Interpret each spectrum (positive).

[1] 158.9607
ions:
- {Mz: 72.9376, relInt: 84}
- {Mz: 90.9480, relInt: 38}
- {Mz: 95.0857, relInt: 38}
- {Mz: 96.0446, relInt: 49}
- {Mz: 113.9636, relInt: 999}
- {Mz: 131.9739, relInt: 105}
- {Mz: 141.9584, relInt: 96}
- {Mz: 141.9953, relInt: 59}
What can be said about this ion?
Likely inorganic or metal-containing ion. It comes off at 2.7 min.

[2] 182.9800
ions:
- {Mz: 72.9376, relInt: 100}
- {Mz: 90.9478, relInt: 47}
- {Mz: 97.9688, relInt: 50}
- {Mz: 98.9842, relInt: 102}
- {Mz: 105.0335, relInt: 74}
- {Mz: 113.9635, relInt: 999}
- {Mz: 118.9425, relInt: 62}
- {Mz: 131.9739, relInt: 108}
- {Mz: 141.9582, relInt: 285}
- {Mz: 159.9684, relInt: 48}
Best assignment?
Likely inorganic or metal-containing ion. It comes off at 2.7 min.

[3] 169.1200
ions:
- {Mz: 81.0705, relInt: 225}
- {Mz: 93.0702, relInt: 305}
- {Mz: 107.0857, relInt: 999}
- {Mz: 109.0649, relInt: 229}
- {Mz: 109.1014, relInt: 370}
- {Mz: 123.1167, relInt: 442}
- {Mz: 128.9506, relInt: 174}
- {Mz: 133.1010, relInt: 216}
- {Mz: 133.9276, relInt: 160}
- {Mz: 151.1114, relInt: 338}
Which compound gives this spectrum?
Likely formula C10H16O2 ([M+H]+, ion C10H17O2+). It comes off at 2.7 min.
Peaks:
151.1114: C10H15O+ loss of H2O
133.1010: C10H13+ loss of 2 H2O
123.1167: C9H15+ loss of CH2O2
109.1014: C8H13+ loss of C2H4O2
109.0649: C7H9O+ loss of C3H8O
107.0857: C8H11+ loss of C2H6O2
93.0702: C7H9+ loss of C3H8O2
81.0705: C6H9+ loss of C4H8O2

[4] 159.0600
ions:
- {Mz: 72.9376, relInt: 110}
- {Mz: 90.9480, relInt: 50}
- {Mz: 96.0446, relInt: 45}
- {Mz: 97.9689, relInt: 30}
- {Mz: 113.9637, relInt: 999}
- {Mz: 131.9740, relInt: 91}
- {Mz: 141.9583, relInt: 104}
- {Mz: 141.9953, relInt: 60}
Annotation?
Likely inorganic or metal-containing ion. It comes off at 2.7 min.

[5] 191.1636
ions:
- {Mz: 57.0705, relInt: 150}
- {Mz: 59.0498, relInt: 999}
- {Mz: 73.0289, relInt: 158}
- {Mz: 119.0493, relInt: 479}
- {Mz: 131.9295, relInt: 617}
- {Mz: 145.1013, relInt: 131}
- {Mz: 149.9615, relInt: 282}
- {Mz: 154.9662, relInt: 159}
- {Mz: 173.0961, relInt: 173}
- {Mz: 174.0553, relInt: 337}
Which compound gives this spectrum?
Likely formula C10H22O3 ([M+H]+, ion C10H23O3+). Much of the strong signal is not assigned to this ion. It comes off at 2.7 min.

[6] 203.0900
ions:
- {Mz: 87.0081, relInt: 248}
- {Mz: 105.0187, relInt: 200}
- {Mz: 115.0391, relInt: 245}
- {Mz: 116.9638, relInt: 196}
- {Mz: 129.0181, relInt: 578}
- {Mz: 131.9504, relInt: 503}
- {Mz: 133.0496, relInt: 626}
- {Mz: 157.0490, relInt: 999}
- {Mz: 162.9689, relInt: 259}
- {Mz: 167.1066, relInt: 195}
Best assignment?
Best ion formula, uncertain: C9H15O5+. A better scan would help confirm this. It comes off at 2.7 min.
Peaks:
157.0490: C7H9O4+ loss of C2H6O
133.0496: C5H9O4+ loss of C4H6O
129.0181: C5H5O4+ loss of C4H10O
115.0391: C5H7O3+ loss of C4H8O2
105.0187: C3H5O4+ loss of C6H10O
87.0081: C3H3O3+

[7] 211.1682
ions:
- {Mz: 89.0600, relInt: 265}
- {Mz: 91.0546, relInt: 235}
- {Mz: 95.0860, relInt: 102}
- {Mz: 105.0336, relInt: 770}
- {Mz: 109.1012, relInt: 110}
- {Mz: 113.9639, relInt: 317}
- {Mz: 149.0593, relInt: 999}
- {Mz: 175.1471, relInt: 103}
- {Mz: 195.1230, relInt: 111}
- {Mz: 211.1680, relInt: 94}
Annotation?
Likely formula C13H22O2 ([M+H]+, ion C13H23O2+). It comes off at 2.8 min.

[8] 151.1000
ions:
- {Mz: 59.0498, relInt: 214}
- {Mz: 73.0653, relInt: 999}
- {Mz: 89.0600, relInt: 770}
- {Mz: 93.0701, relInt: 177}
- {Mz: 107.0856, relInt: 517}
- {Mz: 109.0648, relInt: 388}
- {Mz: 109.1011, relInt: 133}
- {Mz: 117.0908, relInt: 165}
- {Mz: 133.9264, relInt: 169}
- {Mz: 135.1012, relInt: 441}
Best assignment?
By mass alone: 109.1011 C8H13+, 107.0856 C8H11+, 93.0701 C7H9+. It comes off at 2.8 min.

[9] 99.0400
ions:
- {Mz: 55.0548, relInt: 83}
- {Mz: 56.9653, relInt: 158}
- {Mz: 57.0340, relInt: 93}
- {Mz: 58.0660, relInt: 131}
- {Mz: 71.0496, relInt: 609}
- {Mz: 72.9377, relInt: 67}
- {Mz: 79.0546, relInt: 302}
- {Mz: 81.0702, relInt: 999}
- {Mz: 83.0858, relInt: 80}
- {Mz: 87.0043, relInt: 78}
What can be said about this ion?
No annotation. It comes off at 2.8 min.

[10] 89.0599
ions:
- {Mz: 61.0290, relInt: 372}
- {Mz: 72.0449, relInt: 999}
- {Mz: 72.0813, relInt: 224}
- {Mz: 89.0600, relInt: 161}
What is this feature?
Ion formula C4H9O2+; adduct and structure open. A better scan would help confirm this. Much of the strong signal is not assigned to this ion. It comes off at 2.8 min.

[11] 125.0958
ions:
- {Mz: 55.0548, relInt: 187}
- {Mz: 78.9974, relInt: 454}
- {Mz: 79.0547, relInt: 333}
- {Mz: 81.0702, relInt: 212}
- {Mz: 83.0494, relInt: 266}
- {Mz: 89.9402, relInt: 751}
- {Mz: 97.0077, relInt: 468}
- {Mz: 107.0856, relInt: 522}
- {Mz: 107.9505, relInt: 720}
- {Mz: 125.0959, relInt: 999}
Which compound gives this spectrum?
Ion formula C8H13O+; adduct and structure open. A better scan would help confirm this. It comes off at 2.8 min.

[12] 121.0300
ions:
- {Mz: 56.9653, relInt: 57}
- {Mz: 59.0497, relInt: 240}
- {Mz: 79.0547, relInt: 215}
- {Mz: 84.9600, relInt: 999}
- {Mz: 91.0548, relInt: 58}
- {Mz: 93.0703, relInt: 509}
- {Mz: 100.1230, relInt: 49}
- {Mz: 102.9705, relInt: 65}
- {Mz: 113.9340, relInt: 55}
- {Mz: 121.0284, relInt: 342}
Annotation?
By mass alone: 59.0497 C3H7O+. It comes off at 2.8 min.

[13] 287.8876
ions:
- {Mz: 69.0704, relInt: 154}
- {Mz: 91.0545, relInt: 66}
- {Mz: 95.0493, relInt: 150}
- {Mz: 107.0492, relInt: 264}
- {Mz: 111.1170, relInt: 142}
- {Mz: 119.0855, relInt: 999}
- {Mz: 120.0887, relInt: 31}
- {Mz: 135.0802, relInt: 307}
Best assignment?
By mass alone: 69.0704 C5H9+. It comes off at 2.9 min.

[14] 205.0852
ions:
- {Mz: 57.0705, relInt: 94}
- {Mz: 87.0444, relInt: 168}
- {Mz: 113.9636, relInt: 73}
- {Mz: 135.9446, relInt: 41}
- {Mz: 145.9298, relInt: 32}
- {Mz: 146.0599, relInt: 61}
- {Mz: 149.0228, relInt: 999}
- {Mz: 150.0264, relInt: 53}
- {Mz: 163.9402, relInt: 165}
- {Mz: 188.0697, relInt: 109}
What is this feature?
Best ion formula, uncertain: C12H13O3+. A better scan would help confirm this. It comes off at 2.9 min.
Peaks:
149.0228: C8H5O3+ loss of C4H8
87.0444: C4H7O2+
57.0705: C4H9+

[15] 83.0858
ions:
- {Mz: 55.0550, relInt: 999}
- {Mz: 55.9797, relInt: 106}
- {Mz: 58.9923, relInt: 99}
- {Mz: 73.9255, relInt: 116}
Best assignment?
Likely formula C6H12O ([M+H-H2O]+, ion C6H11+). A better scan would help confirm this. It comes off at 2.9 min.
Chance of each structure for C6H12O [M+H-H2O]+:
2-HEXEN-1-OL, CCCC=CCO (0.19)
Cyclohexanol, OC1CCCCC1 (0.06)
1-hexen-3-ol, C=CC(O)CCC (0.05)
none of these (0.70)
Peaks:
55.0550: C4H7+ loss of C2H4

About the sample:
The study covers: Bacteria, Fungi
Mass spectrometer: Q Exactive Plus
Material: building material coupon swab
Setting: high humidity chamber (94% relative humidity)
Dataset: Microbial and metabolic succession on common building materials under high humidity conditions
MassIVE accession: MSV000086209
